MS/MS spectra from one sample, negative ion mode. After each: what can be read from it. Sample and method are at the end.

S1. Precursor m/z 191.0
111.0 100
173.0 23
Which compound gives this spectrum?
Best ion formula, uncertain: C6H7O7-.
Possible structures for C6H8O7 [M-H]- (probability): Citric acid, O=C(O)CC(O)(CC(=O)O)C(=O)O 0.27 | none of these 0.73

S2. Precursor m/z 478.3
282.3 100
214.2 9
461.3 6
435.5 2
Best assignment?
Best ion formula, uncertain: C23H45NO7P-.

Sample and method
Acquired on: LTQ-FT
